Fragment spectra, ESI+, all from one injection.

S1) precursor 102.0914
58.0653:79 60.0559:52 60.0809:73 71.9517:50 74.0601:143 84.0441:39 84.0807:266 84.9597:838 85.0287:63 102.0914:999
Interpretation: Tentative composition C5H12NO+. Eluted at 322 s.

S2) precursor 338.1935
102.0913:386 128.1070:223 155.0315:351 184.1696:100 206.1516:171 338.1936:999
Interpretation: Tentative composition C16H29NNaO5+. Estimated probability 0.64. Eluted at 321 s.
Ranked candidates for C16H29NO5 [M+Na]+: COC(=O)CCC(=O)OC1CC(C)(C)N(CCO)C(C)(C)C1 (in silico) 0.12 | none of these 0.88
Fragment ions: m/z 102.0913 C5H12NO+ | m/z 128.1070 C7H14NO+ | m/z 155.0315 C5H8NaO4+ | m/z 184.1696 C11H22NO+ | m/z 206.1516 C11H21NNaO+ | m/z 338.1936 precursor

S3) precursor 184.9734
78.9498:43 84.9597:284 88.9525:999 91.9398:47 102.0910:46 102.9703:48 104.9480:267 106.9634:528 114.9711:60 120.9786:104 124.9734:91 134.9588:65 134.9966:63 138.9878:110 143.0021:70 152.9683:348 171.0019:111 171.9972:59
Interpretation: Likely inorganic or metal-containing ion. Estimated probability 0.80. Eluted at 322 s.

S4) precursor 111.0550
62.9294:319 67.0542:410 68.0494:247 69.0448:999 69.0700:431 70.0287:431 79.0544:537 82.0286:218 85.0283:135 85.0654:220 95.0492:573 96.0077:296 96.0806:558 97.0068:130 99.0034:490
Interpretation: Precursor loses C2H2O to 69.0448, HNCO to 68.0494. Eluted at 319 s.

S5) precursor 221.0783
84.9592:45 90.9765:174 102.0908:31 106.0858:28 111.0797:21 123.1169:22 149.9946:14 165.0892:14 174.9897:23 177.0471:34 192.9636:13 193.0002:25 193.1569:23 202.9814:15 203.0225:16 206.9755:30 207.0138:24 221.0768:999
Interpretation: No confident match or formula. Eluted at 318 s.

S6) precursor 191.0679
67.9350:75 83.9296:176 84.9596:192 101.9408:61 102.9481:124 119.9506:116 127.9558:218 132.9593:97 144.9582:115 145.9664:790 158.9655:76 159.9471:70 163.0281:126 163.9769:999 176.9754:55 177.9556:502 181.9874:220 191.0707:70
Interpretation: The ion is C9H12NaO3+. This ion alone may not settle the call. Much of the strong signal is not assigned to this ion. Eluted at 322 s.

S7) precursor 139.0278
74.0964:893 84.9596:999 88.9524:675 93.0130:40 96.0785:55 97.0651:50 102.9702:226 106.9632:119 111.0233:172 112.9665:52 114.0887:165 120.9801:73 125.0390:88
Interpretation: Unassigned. Eluted at 319 s.

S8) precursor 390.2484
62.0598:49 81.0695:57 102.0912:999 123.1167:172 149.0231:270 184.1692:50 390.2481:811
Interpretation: C19H36NO7+; most likely C19H35NO7 as [M+H]+. No structure assigned. Estimated probability 0.83. Eluted at 320 s.
Ranked candidates for C19H35NO7 [M+H]+: CC1(C)CC(OC(=O)CCC(=O)OCCOCCO)CC(C)(C)N1CCO (in silico) 0.16 | none of these 0.84
Fragment ions: m/z 62.0598 C2H8NO+ | m/z 81.0695 C6H9+ | m/z 102.0912 C5H12NO+ | m/z 123.1167 C9H15+ | m/z 149.0231 C8H5O3+ | m/z 184.1692 C11H22NO+ | m/z 390.2481 precursor

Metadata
Sample origin: Mus musculus
Instrument: Q Exactive HF
Sample metadata: material: pancreatic islets
Project: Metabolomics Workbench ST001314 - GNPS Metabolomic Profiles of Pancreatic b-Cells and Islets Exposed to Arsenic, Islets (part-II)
